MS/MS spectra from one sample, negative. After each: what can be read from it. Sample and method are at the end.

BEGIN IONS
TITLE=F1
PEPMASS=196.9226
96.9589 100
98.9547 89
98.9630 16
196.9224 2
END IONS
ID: Reads as inorganic or metal-containing ion. Estimated probability 0.80. Elutes at 14.8 min. Collision energy 35.

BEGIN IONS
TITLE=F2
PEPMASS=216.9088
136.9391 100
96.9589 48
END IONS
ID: Reads as inorganic or metal-containing ion. Estimated probability 0.80. The spectrum may be mixed. Elutes at 14.9 min. Collision energy 35.

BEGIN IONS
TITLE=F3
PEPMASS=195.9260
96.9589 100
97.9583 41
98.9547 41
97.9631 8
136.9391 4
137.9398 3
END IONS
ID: Reads as inorganic or metal-containing ion. Estimated probability 0.80. Elutes at 14.9 min. Collision energy 35.

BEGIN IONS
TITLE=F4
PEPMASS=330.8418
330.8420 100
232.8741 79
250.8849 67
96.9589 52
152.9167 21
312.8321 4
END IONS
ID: Reads as inorganic or metal-containing ion. Estimated probability 0.80. Elutes at 14.9 min. Collision energy 35.

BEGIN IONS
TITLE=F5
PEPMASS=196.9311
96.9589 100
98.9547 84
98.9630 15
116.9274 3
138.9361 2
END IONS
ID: Reads as inorganic or metal-containing ion. Estimated probability 0.80. The spectrum may be mixed. Elutes at 14.9 min. Collision energy 35.

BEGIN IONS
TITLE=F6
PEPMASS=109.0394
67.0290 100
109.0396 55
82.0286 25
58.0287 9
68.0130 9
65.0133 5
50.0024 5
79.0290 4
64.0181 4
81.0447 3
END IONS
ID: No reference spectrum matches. No confident formula. Neutral losses: HCN to 82.0286, C2H2O to 67.0290. Elutes at 15.0 min. Collision energy 35.

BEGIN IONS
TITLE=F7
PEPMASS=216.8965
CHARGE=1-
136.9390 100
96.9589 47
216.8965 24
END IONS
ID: Reads as inorganic or metal-containing ion. Estimated probability 0.80. Elutes at 15.0 min. Collision energy 35.

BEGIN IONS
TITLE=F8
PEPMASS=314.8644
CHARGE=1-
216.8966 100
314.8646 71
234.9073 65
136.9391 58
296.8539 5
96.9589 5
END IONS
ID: Reads as inorganic or metal-containing ion. Estimated probability 0.80. Elutes at 15.0 min. Collision energy 35.

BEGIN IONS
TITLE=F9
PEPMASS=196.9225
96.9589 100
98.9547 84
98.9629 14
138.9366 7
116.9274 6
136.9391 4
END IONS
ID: Reads as inorganic or metal-containing ion. Estimated probability 0.80. Elutes at 15.0 min. Collision energy 35.

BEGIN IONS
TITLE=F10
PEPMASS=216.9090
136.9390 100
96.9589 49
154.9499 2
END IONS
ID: Reads as inorganic or metal-containing ion. Estimated probability 0.80. The spectrum may be mixed. Elutes at 15.1 min. Collision energy 35.

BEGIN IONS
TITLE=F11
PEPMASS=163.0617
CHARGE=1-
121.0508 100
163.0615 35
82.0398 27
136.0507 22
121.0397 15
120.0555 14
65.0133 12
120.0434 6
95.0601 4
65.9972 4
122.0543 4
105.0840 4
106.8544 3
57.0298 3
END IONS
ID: Ion formula C7H7N4O-; adduct and structure open. This scan alone may not settle the call. Elutes at 15.1 min. Collision energy 35.

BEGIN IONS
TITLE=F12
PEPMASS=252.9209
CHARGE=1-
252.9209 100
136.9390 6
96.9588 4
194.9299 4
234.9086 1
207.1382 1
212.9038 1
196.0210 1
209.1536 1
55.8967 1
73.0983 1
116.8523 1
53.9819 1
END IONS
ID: Reads as inorganic or metal-containing ion. Estimated probability 0.80. Elutes at 15.1 min. Collision energy 35.

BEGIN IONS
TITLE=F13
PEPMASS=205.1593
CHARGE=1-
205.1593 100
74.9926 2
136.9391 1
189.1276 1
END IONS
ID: Tentative composition C14H21O-. Elutes at 15.1 min. Collision energy 35.

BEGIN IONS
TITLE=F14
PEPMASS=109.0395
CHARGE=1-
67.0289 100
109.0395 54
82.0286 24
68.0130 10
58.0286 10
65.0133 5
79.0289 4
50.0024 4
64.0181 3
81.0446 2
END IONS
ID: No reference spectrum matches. No confident formula. Neutral losses: HCN to 82.0286, C2H2O to 67.0289. Elutes at 15.2 min. Collision energy 35.

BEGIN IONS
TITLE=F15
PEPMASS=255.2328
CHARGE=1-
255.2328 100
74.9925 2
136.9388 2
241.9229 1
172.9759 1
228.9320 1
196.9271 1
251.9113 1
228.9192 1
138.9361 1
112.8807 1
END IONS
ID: Tentative composition C16H31O2-. This scan alone may not settle the call. Elutes at 15.3 min. Collision energy 35.

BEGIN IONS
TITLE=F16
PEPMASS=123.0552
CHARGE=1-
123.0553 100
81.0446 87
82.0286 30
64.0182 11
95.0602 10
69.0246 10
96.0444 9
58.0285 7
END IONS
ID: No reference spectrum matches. No confident formula. Neutral losses: HCN to 96.0444, CO to 95.0602, C2H2O to 81.0446, 3 H2O to 69.0246. Elutes at 15.3 min. Collision energy 35.

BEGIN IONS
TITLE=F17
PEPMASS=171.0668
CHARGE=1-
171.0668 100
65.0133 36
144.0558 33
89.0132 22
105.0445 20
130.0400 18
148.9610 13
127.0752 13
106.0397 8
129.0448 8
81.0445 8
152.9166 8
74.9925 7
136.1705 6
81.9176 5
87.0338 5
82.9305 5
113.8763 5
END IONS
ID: Tentative composition C9H7N4-. Possibly formed in the source. Elutes at 15.3 min. Collision energy 35.

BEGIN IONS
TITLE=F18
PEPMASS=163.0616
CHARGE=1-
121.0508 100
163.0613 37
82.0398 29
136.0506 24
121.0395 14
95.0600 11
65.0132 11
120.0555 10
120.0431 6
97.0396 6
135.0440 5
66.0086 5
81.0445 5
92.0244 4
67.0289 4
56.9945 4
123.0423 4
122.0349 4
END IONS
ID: Ion formula C7H7N4O-; adduct and structure open. This scan alone may not settle the call. Elutes at 15.4 min. Collision energy 35.

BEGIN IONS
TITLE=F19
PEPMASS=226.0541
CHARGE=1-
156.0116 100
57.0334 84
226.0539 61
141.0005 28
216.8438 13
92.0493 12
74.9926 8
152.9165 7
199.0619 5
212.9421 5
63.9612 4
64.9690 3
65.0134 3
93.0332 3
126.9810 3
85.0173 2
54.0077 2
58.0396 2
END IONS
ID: Tentative composition C10H12NO3S-. This spectrum alone may not be enough to confirm it. Elutes at 15.4 min. Collision energy 35.

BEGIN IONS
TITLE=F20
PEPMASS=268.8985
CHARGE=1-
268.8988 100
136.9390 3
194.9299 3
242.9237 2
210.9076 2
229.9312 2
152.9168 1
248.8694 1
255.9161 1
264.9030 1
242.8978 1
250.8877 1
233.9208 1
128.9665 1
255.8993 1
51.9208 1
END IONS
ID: Reads as inorganic or metal-containing ion. Estimated probability 0.80. Elutes at 15.4 min. Collision energy 35.

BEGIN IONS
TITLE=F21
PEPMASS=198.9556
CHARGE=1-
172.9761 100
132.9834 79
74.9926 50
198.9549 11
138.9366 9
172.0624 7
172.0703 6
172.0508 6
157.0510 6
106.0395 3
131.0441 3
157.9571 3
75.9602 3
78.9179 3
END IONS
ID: Reads as inorganic or metal-containing ion. Estimated probability 0.80. Elutes at 15.4 min. Collision energy 35.

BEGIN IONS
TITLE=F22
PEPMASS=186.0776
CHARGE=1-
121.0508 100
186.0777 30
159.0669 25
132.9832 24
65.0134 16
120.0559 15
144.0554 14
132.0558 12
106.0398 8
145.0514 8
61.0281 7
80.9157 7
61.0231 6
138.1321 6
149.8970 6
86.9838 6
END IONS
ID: Ion formula C9H8N5-; adduct and structure open. This scan alone may not settle the call. Elutes at 15.5 min. Collision energy 35.

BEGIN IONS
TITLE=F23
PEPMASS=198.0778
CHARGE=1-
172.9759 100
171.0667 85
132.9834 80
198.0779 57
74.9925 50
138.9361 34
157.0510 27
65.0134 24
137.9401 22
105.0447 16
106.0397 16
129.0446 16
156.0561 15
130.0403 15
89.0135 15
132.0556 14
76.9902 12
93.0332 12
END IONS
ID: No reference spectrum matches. No confident formula. Neutral losses: HCN to 171.0667. By mass alone: 171.0667 C8H11O4-, 157.0510 C7H9O4-. Elutes at 15.5 min. Collision energy 35.

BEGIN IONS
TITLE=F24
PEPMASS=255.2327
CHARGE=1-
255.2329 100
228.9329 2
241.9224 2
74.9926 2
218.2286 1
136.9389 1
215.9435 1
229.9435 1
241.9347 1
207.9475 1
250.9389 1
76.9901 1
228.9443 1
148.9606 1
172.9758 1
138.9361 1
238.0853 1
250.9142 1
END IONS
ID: Tentative composition C16H31O2-. Elutes at 15.5 min. Collision energy 35.

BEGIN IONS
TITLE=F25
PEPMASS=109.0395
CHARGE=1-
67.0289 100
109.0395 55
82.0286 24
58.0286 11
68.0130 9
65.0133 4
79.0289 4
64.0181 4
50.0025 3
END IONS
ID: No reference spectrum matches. No confident formula. Neutral losses: HCN to 82.0286, C2H2O to 67.0289. Elutes at 15.5 min. Collision energy 35.

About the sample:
Instrument: Q Exactive
Run details: run type: blank; method: HILIC negative mode DDA
Study: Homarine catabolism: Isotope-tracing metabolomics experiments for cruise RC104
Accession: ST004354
